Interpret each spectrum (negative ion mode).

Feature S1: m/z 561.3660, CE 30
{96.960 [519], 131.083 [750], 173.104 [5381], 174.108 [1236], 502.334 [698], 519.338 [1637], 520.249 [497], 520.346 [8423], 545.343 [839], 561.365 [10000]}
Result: Ion C30H49N4O6-, likely [M-H]- of C30H50N4O6; structure open. It comes off at 238 s.

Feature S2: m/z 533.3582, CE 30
{70.952 [973], 80.965 [1024], 145.098 [8096] = C6H13N2O2-, 146.101 [1389], 194.776 [807], 490.362 [806], 533.359 [10000] = C30H49N2O6- precursor}
Result: Ion C30H49N2O6-, likely [M-H]- of C30H50N2O6; structure open. A better scan would help confirm this. Confidence 0.91. The spectrum may be mixed. It comes off at 237 s.
Ranked candidates for C30H50N2O6 [M-H]-: 0.08 CC(CCC(=O)NC(CCCCN)C(=O)O)C1CCC2C3C(O)CC4CC(O)CCC4(C)C3CC(=O)C12C (in silico); 0.05 CC(CCC(=O)NC(CCCCN)C(=O)O)C1CCC2C3C(=O)C(O)C4CC(O)CCC4(C)C3CCC12C (in silico); 0.87 something else

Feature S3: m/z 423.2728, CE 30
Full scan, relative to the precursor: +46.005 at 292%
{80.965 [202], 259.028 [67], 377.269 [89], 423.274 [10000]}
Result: Best ion formula, uncertain: C24H39O6-. A better scan would help confirm this. It comes off at 237 s.

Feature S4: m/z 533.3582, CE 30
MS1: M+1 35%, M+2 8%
{80.965 [354], 145.098 [7070] = C6H13N2O2-, 146.102 [1553], 297.114 [353], 455.132 [216], 489.370 [203], 490.376 [541], 516.356 [142], 533.360 [10000] = C30H49N2O6- precursor}
Result: Ion C30H49N2O6-, likely [M-H]- of C30H50N2O6; structure open. A better scan would help confirm this. Confidence 0.91. It comes off at 236 s.
Ranked candidates for C30H50N2O6 [M-H]-: 0.08 CC(CCC(=O)NC(CCCCN)C(=O)O)C1CCC2C3C(O)CC4CC(O)CCC4(C)C3CC(=O)C12C (in silico); 0.05 CC(CCC(=O)NC(CCCCN)C(=O)O)C1CCC2C3C(=O)C(O)C4CC(O)CCC4(C)C3CCC12C (in silico); 0.87 something else

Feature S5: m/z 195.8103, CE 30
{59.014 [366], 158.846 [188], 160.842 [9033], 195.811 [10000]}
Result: Reads as inorganic or metal-containing ion. A better scan would help confirm this. Confidence 0.77. It comes off at 236 s.

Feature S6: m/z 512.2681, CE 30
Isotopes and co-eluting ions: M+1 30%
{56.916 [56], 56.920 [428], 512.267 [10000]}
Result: Best ion formula, uncertain: C26H42NO7S-. This ion alone may not settle the call. It comes off at 238 s.

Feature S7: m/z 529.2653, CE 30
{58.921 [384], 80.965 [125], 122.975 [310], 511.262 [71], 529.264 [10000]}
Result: Best ion formula, uncertain: C26H42NO8S-. The selected precursor is its M+1 isotope peak. It comes off at 239 s.

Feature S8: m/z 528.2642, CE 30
{122.975 [94] = C2H3O4S-, 510.253 [53] = C26H40NO7S- loss of H2O, 528.262 [10000] = C26H42NO8S- precursor}
Result: Best ion formula, uncertain: C26H42NO8S-. A better scan would help confirm this. Confidence 0.82. It comes off at 240 s.
Ranked candidates for C26H43NO8S [M-H]-: 0.19 CC(C=CC(=O)NCCS(=O)(=O)O)C1CCC2C3C(O)C(O)C4CC(O)CCC4(C)C3CC(O)C12C; 0.03 CC(CCC(=O)NCCS(=O)(=O)O)C1CCC2C3C(O)C(O)C4CC(=O)CCC4(C)C3CC(O)C12C; 0.78 something else

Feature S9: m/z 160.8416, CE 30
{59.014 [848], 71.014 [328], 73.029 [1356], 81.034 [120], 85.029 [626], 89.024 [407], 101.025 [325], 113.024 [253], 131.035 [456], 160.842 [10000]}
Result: No annotation. It comes off at 235 s.

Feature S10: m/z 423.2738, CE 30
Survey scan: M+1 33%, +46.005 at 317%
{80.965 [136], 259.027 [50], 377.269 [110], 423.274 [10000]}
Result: Ion formula C24H39O6-; adduct and structure open. A better scan would help confirm this. It comes off at 236 s.

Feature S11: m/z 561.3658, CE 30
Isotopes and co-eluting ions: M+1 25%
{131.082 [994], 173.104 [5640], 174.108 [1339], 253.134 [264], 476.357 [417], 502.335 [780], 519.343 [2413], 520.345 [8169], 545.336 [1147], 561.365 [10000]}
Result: Ion C30H49N4O6-, likely [M-H]- of C30H50N4O6; structure open. It comes off at 238 s.

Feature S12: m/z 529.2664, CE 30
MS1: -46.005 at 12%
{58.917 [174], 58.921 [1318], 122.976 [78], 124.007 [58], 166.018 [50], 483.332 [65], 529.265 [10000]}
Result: Best ion formula, uncertain: C26H42NO8S-. The selected precursor is its M+1 isotope peak. It comes off at 235 s.

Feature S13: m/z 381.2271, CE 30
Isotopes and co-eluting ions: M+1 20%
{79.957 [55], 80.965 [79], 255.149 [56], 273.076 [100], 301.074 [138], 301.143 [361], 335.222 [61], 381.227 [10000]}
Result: Best ion formula, uncertain: C21H33O6-. This ion alone may not settle the call. It comes off at 235 s.

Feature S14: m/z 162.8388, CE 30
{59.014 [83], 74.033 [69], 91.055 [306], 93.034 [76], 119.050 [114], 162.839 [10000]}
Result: Unassigned. It comes off at 235 s.

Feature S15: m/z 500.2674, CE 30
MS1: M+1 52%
{80.965 [742] = HO3S-, 96.960 [658] = HO4S-, 122.975 [491] = C2H3O4S-, 138.855 [113], 203.238 [106], 263.097 [216], 386.025 [112], 419.234 [148], 457.225 [207] = C23H37O7S- loss of C2H5N, 500.268 [10000] = C25H42NO7S- precursor}
Result: Best ion formula, uncertain: C25H42NO7S-. A better scan would help confirm this. Confidence 0.73. It comes off at 239 s.

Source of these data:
Sample origin: Mus musculus
MS platform: Thermo Orbitrap Exploris 120
Study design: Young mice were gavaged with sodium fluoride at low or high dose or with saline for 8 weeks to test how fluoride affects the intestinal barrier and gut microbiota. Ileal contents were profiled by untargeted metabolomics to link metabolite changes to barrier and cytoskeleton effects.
Time: 8 weeks
Extract: 80% methanol-water
Treatment: saline control (gavage)
Dose: 0 mg/kg
Strain: C57BL/6J
Material: ileal contents
Project: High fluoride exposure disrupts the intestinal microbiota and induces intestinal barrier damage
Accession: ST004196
